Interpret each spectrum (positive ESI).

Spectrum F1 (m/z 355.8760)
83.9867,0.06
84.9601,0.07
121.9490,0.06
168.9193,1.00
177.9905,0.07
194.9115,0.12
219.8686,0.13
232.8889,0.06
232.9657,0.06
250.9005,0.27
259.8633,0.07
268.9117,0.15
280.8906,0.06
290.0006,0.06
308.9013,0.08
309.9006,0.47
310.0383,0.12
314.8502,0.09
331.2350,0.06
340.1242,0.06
Reads as inorganic or metal-containing ion. Confidence 0.80. RT 13.2 min.

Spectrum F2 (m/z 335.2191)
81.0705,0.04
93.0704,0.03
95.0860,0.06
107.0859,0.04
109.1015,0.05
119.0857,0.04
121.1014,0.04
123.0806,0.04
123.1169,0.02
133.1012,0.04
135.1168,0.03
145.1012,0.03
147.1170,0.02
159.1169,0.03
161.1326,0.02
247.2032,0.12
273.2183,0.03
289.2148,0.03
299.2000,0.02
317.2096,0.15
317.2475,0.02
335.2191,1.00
Likely formula C18H32O4 ([M+Na]+, ion C18H32NaO4+). Confidence 0.79. RT 9.6 min.
Peak formulas, by exact mass: 81.0705: C6H9+ | 93.0704: C7H9+ | 95.0860: C7H11+ | 107.0859: C8H11+ | 109.1015: C8H13+ | 119.0857: C9H11+ | 123.1169: C9H15+ | 135.1168: C10H15+ | 145.1012: C11H13+ | 147.1170: C11H15+ | 159.1169: C12H15+ | 161.1326: C12H17+ | 247.2032: C15H28NaO+ (C3H4O3 lost) | 289.2148: C17H30NaO2+ (CH2O2 lost) | 317.2096: C18H30NaO3+ (H2O lost) | 335.2191: C18H32NaO4+ precursor

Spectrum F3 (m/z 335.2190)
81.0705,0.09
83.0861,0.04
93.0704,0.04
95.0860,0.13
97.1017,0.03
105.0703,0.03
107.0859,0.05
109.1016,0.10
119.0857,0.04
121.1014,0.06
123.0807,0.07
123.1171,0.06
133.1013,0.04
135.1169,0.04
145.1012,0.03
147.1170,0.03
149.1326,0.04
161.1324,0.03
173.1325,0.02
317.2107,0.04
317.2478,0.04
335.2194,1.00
Likely formula C18H32O4 ([M+Na]+, ion C18H32NaO4+). Confidence 0.88. RT 10.3 min.
Peak formulas, by exact mass: 81.0705: C6H9+ | 83.0861: C6H11+ | 93.0704: C7H9+ | 95.0860: C7H11+ | 97.1017: C7H13+ | 105.0703: C8H9+ | 107.0859: C8H11+ | 109.1016: C8H13+ | 119.0857: C9H11+ | 123.1171: C9H15+ | 135.1169: C10H15+ | 145.1012: C11H13+ | 147.1170: C11H15+ | 149.1326: C11H17+ | 161.1324: C12H17+ | 173.1325: C13H17+ | 335.2194: C18H32NaO4+ precursor

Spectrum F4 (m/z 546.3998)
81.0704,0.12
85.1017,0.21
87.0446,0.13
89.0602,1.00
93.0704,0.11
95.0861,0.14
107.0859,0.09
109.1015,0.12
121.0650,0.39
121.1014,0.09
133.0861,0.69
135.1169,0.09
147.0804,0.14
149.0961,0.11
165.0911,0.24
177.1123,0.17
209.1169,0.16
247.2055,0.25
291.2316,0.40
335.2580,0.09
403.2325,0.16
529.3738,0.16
Tentatively CCCCCCCCCc1ccc(OCCOCCOCCOCCOCCOCCOCCO)cc1 or a related isomer (C29H52O8, [M+NH4]+). Confidence 0.52. RT 10.7 min.
Peak formulas, by exact mass: 81.0704: C6H9+ | 85.1017: C6H13+ | 87.0446: C4H7O2+ | 93.0704: C7H9+ | 95.0861: C7H11+ | 107.0859: C8H11+ | 109.1015: C8H13+ | 121.0650: C8H9O+ | 135.1169: C10H15+ | 147.0804: C10H11O+ | 149.0961: C10H13O+ | 165.0911: C10H13O2+ | 209.1169: C12H17O3+ | 247.2055: C17H27O+ | 291.2316: C19H31O2+ | 403.2325: C20H35O8+ | 529.3738: C29H53O8+ (NH3 lost)
Chance of each structure for C29H52O8 [M+NH4]+: CCCCCCCCCc1ccc(OCCOCCOCCOCCOCCOCCOCCO)cc1: 23% | CCCCCCC(C)(C)c1ccc(OCCOCCOCCOCCOCCOCCOCCO)cc1: 11% | CCCCCCCCCc1ccccc1OCCOCCOCCOCCOCCOCCOCCO: 5% | CCC(C)CCC(CC)c1ccc(OCCOCCOCCOCCOCCOCCOCCO)cc1: 4% | other: 57%

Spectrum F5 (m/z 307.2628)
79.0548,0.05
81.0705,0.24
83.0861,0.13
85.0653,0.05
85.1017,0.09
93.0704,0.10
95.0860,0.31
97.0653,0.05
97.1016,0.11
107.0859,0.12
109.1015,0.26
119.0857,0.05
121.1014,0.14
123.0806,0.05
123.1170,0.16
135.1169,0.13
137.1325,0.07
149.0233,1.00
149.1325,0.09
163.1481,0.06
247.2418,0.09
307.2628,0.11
Composition C20H35O2+; not identified further. Confidence 1.00. RT 10.4 min.
Peak formulas, by exact mass: 79.0548: C6H7+ | 81.0705: C6H9+ | 83.0861: C6H11+ | 85.0653: C5H9O+ | 85.1017: C6H13+ | 93.0704: C7H9+ | 95.0860: C7H11+ | 97.0653: C6H9O+ | 97.1016: C7H13+ | 107.0859: C8H11+ | 109.1015: C8H13+ | 119.0857: C9H11+ | 123.1170: C9H15+ | 135.1169: C10H15+ | 137.1325: C10H17+ | 149.1325: C11H17+ | 163.1481: C12H19+ | 247.2418: C18H31+ (C2H4O2 lost) | 307.2628: C20H35O2+ precursor

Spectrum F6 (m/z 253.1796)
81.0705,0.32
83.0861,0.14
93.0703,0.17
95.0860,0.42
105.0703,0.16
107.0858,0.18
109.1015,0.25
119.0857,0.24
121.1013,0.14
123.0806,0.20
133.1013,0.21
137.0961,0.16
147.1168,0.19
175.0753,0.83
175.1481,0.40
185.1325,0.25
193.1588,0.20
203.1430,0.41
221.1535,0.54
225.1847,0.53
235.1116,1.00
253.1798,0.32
Composition C15H25O3+; not identified further. Confidence 1.00. RT 9.8 min.
Peak formulas, by exact mass: 81.0705: C6H9+ | 83.0861: C6H11+ | 93.0703: C7H9+ | 95.0860: C7H11+ | 105.0703: C8H9+ | 107.0858: C8H11+ | 109.1015: C8H13+ | 119.0857: C9H11+ | 137.0961: C9H13O+ | 147.1168: C11H15+ | 175.1481: C13H19+ (C2H6O3 lost) | 185.1325: C14H17+ (CH8O3 lost) | 193.1588: C13H21O+ (C2H4O2 lost) | 203.1430: C14H19O+ (CH6O2 lost) | 221.1535: C14H21O2+ (CH4O lost) | 225.1847: C14H25O2+ (CO lost) | 253.1798: C15H25O3+ precursor

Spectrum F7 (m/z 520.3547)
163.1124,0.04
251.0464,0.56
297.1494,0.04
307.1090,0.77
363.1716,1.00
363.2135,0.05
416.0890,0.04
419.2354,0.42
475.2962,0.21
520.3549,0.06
[M+NH4]+ of C30H47O4P; best candidate, uncertain: bis(2,4-ditert-butylphenyl) ethyl phosphate, CCOP(=O)(Oc1ccc(C(C)(C)C)cc1C(C)(C)C)Oc1ccc(C(C)(C)C)cc1C(C)(C)C. Confidence 0.64. RT 13.0 min.
Peak formulas, by exact mass: 163.1124: C11H15O+ | 251.0464: C12H12O4P+ | 307.1090: C16H20O4P+ | 363.1716: C20H28O4P+ | 419.2354: C24H36O4P+ | 520.3549: C30H51NO4P+ precursor
Chance of each structure for C30H47O4P [M+NH4]+: bis(2,4-ditert-butylphenyl) ethyl phosphate, CCOP(=O)(Oc1ccc(C(C)(C)C)cc1C(C)(C)C)Oc1ccc(C(C)(C)C)cc1C(C)(C)C: 64% | other: 36%

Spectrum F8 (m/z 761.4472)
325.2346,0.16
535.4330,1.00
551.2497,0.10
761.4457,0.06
Likely the lipid SQDG 28:0 (C37H70O12S, [M+Na]+). Confidence 0.73. RT 13.1 min.
Peak formulas, by exact mass: 551.2497: C23H44NaO11S+ | 761.4457: C37H70NaO12S+ precursor

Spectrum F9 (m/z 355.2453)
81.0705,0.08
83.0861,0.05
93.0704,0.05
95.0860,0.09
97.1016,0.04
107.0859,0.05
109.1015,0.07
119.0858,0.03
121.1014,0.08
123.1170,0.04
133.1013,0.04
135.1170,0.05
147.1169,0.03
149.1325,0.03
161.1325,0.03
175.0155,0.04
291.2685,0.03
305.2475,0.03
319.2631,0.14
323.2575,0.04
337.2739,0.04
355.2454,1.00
Ion formula probably C18H36NaO5+. This ion alone may not settle the call. Confidence 0.57. RT 10.8 min.
Peak formulas, by exact mass: 81.0705: C6H9+ | 83.0861: C6H11+ | 93.0704: C7H9+ | 95.0860: C7H11+ | 97.1016: C7H13+ | 107.0859: C8H11+ | 109.1015: C8H13+ | 119.0858: C9H11+ | 123.1170: C9H15+ | 135.1170: C10H15+ | 147.1169: C11H15+ | 149.1325: C11H17+ | 161.1325: C12H17+ | 355.2454: C18H36NaO5+ precursor

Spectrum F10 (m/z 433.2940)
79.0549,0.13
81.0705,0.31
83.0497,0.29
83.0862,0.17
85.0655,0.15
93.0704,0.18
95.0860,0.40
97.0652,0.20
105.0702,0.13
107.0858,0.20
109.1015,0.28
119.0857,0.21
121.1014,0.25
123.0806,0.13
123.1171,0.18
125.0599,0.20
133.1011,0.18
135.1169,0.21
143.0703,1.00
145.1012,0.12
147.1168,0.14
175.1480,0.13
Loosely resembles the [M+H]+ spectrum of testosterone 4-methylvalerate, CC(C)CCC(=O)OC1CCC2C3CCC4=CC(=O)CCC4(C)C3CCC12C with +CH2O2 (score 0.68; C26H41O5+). Formula candidates: C26H41O5+, score 0.86. If C26H41O5+: fragments: 175.1480 C13H19+, 147.1168 C11H15+, 145.1012 C11H13+, 143.0703 C7H11O3+, 135.1169 C10H15+, 125.0599 C7H9O2+, 123.1171 C9H15+, 119.0857 C9H11+, 109.1015 C8H13+, 107.0858 C8H11+, 105.0702 C8H9+, 97.0652 C6H9O+, 95.0860 C7H11+, 93.0704 C7H9+, 85.0655 C5H9O+, 83.0862 C6H11+, 83.0497 C5H7O+, 81.0705 C6H9+, 79.0549 C6H7+. RT 10.8 min.

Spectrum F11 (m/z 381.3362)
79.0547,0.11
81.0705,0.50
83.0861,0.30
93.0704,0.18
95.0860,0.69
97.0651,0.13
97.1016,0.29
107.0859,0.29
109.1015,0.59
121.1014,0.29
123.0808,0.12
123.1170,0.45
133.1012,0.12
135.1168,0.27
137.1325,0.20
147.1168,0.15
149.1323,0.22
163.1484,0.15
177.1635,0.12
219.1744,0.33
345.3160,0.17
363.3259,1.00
Tentatively the lipid FA 24:1;O2 (C24H46O4, [M+H-H2O]+). Confidence 0.66. RT 11.2 min.
Peak formulas, by exact mass: 79.0547: C6H7+ | 81.0705: C6H9+ | 83.0861: C6H11+ | 93.0704: C7H9+ | 95.0860: C7H11+ | 97.0651: C6H9O+ | 97.1016: C7H13+ | 107.0859: C8H11+ | 109.1015: C8H13+ | 123.1170: C9H15+ | 135.1168: C10H15+ | 137.1325: C10H17+ | 147.1168: C11H15+ | 149.1323: C11H17+ | 163.1484: C12H19+ | 177.1635: C13H21+ | 345.3160: C24H41O+ (2 H2O lost) | 363.3259: C24H43O2+ (H2O lost)

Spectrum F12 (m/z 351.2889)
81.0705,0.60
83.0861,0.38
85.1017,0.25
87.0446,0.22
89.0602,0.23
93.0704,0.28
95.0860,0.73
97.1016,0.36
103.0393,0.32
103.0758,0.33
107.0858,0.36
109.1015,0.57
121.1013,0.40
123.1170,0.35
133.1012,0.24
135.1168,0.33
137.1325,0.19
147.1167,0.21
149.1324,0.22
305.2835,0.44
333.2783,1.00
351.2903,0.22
Composition C22H39O3+; not identified further. Confidence 1.00. RT 10.8 min.
Peak formulas, by exact mass: 81.0705: C6H9+ | 83.0861: C6H11+ | 85.1017: C6H13+ | 87.0446: C4H7O2+ | 93.0704: C7H9+ | 95.0860: C7H11+ | 97.1016: C7H13+ | 103.0393: C4H7O3+ | 103.0758: C5H11O2+ | 107.0858: C8H11+ | 109.1015: C8H13+ | 123.1170: C9H15+ | 135.1168: C10H15+ | 137.1325: C10H17+ | 147.1167: C11H15+ | 149.1324: C11H17+ | 351.2903: C22H39O3+ precursor

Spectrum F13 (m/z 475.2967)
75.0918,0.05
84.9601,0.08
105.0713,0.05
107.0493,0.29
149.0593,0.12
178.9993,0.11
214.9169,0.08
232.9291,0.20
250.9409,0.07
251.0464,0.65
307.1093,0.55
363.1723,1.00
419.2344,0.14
Likely formula C28H43O4P ([M+H]+, ion C28H44O4P+). Class: Organic phosphoric acids and derivatives. Confidence 0.85. RT 13.1 min.
Peak formulas, by exact mass: 107.0493: C7H7O+ | 251.0464: C12H12O4P+ | 307.1093: C16H20O4P+ | 363.1723: C20H28O4P+ | 419.2344: C24H36O4P+ (C4H8 lost)
Chance of each structure for C28H43O4P [M+H]+: bis(2,4-ditert-butylphenyl) hydrogen phosphate, CC(C)(C)c1ccc(OP(=O)(O)Oc2ccc(C(C)(C)C)cc2C(C)(C)C)c(C(C)(C)C)c1: 30% | bis(2,6-ditert-butylphenyl) hydrogen phosphate, CC(C)(C)c1cccc(C(C)(C)C)c1OP(=O)(O)Oc1c(C(C)(C)C)cccc1C(C)(C)C: 7% | CC(C)(C)CC(C)(C)c1ccc(OP(=O)(O)Oc2ccc(C(C)(C)CC(C)(C)C)cc2)cc1: 4% | bis(3,5-ditert-butylphenyl) hydrogen phosphate, CC(C)(C)c1cc(OP(=O)(O)Oc2cc(C(C)(C)C)cc(C(C)(C)C)c2)cc(C(C)(C)C)c1: 3% | other: 56%

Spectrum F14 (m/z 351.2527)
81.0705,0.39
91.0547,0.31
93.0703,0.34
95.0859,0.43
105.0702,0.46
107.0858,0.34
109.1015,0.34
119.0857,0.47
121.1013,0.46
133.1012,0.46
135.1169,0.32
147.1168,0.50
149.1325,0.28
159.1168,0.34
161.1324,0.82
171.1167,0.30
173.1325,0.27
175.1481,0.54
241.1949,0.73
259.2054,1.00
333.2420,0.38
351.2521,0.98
Likely the lipid MG 18:4 (C21H34O4, [M+H]+). Confidence 0.71. RT 9.8 min.
Peak formulas, by exact mass: 81.0705: C6H9+ | 91.0547: C7H7+ | 93.0703: C7H9+ | 95.0859: C7H11+ | 105.0702: C8H9+ | 107.0858: C8H11+ | 109.1015: C8H13+ | 119.0857: C9H11+ | 135.1169: C10H15+ | 147.1168: C11H15+ | 149.1325: C11H17+ | 159.1168: C12H15+ | 161.1324: C12H17+ | 171.1167: C13H15+ | 173.1325: C13H17+ | 175.1481: C13H19+ | 241.1949: C18H25+ | 259.2054: C18H27O+ (C3H8O3 lost) | 351.2521: C21H35O4+ precursor

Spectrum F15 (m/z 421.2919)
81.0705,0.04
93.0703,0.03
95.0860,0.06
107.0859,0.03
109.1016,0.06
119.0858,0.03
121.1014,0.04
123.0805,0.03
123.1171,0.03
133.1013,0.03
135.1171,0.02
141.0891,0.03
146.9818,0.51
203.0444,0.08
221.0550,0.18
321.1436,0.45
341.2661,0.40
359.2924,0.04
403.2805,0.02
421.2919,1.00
Composition C23H42NaO5+; not identified further. This ion alone may not settle the call. RT 10.4 min.

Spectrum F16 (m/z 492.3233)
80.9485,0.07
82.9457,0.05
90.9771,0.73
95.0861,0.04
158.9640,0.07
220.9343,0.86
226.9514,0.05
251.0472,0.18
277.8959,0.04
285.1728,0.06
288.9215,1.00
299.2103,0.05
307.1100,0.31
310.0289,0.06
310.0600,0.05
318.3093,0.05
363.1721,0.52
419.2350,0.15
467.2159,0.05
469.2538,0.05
Composition C28H47NO4P+; not identified further. This ion alone may not settle the call. Much of the strong signal is not assigned to this ion. RT 13.1 min.

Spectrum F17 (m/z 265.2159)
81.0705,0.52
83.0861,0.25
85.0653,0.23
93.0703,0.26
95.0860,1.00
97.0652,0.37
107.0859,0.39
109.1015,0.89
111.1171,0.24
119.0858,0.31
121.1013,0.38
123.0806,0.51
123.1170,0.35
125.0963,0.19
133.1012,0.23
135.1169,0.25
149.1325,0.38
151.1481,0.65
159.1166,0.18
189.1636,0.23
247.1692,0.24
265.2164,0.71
Composition C17H29O2+; not identified further. Class: Fatty Acyls. A better scan would help confirm this. Confidence 0.98. RT 9.7 min.
Peak formulas, by exact mass: 81.0705: C6H9+ | 83.0861: C6H11+ | 85.0653: C5H9O+ | 93.0703: C7H9+ | 95.0860: C7H11+ | 97.0652: C6H9O+ | 107.0859: C8H11+ | 109.1015: C8H13+ | 111.1171: C8H15+ | 119.0858: C9H11+ | 123.1170: C9H15+ | 125.0963: C8H13O+ | 135.1169: C10H15+ | 149.1325: C11H17+ | 151.1481: C11H19+ | 189.1636: C14H21+ (C3H8O2 lost) | 265.2164: C17H29O2+ precursor

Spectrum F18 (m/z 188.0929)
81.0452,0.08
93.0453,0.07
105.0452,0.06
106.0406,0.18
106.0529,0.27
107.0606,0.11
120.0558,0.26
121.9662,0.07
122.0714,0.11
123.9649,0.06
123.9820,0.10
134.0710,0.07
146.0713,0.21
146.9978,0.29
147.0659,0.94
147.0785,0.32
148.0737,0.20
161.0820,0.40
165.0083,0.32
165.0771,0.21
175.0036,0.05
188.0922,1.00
Ion formula probably C9H10N5+. The call may need more than this one scan. Confidence 0.82. RT 12.8 min.
Peak formulas, by exact mass: 81.0452: C4H5N2+ | 93.0453: C5H5N2+ (C4H5N3 lost) | 105.0452: C6H5N2+ (C3H5N3 lost) | 106.0406: C5H4N3+ (C4H6N2 lost) | 106.0529: C6H6N2+• | 107.0606: C6H7N2+ (C3H3N3 lost) | 120.0558: C6H6N3+ (C3H4N2 lost) | 122.0714: C6H8N3+ (C3H2N2 lost) | 134.0710: C7H8N3+ (C2H2N2 lost) | 146.0713: C8H8N3+ (CH2N2 lost) | 147.0659: C7H7N4+ (C2H3N lost) | 147.0785: C8H9N3+• | 148.0737: C7H8N4+• | 161.0820: C8H9N4+ (HCN lost) | 188.0922: C9H10N5+ precursor

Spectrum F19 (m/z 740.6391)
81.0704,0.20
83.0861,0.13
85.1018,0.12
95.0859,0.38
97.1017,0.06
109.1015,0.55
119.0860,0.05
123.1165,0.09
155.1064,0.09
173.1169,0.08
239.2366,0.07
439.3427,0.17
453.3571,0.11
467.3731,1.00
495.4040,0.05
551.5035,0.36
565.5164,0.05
Ion formula probably C44H86NO7+. RT 12.4 min.
Peak formulas, by exact mass: 81.0704: C6H9+ | 83.0861: C6H11+ | 85.1018: C6H13+ | 95.0859: C7H11+ | 97.1017: C7H13+ | 109.1015: C8H13+ | 119.0860: C9H11+ | 123.1165: C9H15+ | 155.1064: C9H15O2+ | 173.1169: C9H17O3+ | 239.2366: C16H31O+ | 439.3427: C26H47O5+ | 453.3571: C27H49O5+ | 467.3731: C28H51O5+ | 495.4040: C30H55O5+ | 551.5035: C35H67O4+

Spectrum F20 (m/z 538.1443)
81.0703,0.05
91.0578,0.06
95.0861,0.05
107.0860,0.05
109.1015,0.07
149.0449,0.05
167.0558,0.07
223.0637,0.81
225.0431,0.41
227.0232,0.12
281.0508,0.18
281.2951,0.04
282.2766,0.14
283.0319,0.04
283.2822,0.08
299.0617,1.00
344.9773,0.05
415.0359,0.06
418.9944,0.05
Low-mass fragments fit 149.0449 C5H9O5+, 109.1015 C8H13+, 107.0860 C8H11+, 81.0703 C6H9+. RT 11.8 min.

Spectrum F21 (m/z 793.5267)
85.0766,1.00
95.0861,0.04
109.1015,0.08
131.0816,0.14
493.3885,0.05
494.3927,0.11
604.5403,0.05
Low-mass fragments fit 131.0816 C5H11N2O2+, 109.1015 C8H13+, 85.0766 C4H9N2+. RT 12.8 min.

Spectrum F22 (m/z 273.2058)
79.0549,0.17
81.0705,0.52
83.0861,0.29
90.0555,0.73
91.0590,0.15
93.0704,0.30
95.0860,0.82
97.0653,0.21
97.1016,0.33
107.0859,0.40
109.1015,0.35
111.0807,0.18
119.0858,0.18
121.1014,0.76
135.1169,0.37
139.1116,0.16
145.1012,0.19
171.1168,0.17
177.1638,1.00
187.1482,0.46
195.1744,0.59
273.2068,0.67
Tentatively 14-methoxy-14-oxotetradecanoic acid, COC(=O)CCCCCCCCCCCCC(=O)O or a related isomer (C15H28O4, [M+H]+). Class: Fatty Acyls. Confidence 0.51. RT 10.2 min.
Peak formulas, by exact mass: 79.0549: C6H7+ | 81.0705: C6H9+ | 83.0861: C6H11+ | 93.0704: C7H9+ | 95.0860: C7H11+ | 97.0653: C6H9O+ | 97.1016: C7H13+ | 107.0859: C8H11+ | 109.1015: C8H13+ | 111.0807: C7H11O+ | 119.0858: C9H11+ | 135.1169: C10H15+ | 139.1116: C9H15O+ | 145.1012: C11H13+ | 171.1168: C13H15+ | 177.1638: C13H21+ (C2H8O4 lost) | 187.1482: C14H19+ (CH10O4 lost) | 195.1744: C13H23O+ (C2H6O3 lost) | 273.2068: C15H29O4+ precursor
Chance of each structure for C15H28O4 [M+H]+: 14-methoxy-14-oxotetradecanoic acid, COC(=O)CCCCCCCCCCCCC(=O)O: 43% | Pentadecanedioic acid, O=C(O)CCCCCCCCCCCCCC(=O)O: 6% | other: 51%

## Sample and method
Source given for the study: environmental samples
MS platform: Q Exactive
Preparation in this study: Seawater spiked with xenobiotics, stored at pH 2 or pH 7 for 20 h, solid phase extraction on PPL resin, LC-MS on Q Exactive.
Material: seawater extracted on PPL resin
Setting: coastal seawater pier
Time: 20 h
Storage ph: 7
Dose: 1 ng
Treatment: xenobiotic mix spike
Project: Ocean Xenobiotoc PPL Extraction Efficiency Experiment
